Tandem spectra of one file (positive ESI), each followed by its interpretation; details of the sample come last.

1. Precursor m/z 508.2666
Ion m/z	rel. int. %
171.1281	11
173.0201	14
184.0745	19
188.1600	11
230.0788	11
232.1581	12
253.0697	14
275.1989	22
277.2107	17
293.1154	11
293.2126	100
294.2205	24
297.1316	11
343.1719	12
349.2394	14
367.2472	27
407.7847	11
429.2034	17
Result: Precursor loses C2H8NO4P to 367.2472. Formula candidates: C23H43NO9P+ 0.13. It comes off at 305 s.

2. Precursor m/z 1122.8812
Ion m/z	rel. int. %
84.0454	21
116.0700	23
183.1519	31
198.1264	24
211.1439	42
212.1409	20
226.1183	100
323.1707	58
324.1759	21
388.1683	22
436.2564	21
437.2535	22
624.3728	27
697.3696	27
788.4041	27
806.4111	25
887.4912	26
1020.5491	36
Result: By mass alone: 116.0700 C5H10NO2+, 84.0454 C4H6NO+. Often a marker: 84.0454 (glutamate or glutamine fragment); isomers are possible. It comes off at 309 s.

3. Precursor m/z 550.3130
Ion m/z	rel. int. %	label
86.0944	4
87.1029	4
96.0567	4
104.1077	20	C5H14NO+
124.9984	9	C2H6O4P+
125.0992	5
145.0453	4
184.0753	100
185.0773	10
186.0804	6
200.0457	5	C8H11NO3P+
241.0466	4
272.1769	5
310.2361	5	C18H32NO3+
336.1982	4
440.8448	4
532.3030	5	C26H47NO8P+ loss of H2O
550.3103	8	C26H49NO9P+ precursor
Result: Likely formula C26H48NO9P ([M+H]+, ion C26H49NO9P+). This scan alone may not settle the call. Estimated probability 0.80. It comes off at 308 s.

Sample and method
Source: Homo sapiens
Mass spectrometer: maXis
This injection: method: C18 RP-UHPLC, positive mode, maXis Impact; material: breast milk; extract: 50% methanol
Project: Breast Milk metabolomics - Solvent Screen - take 2
MassIVE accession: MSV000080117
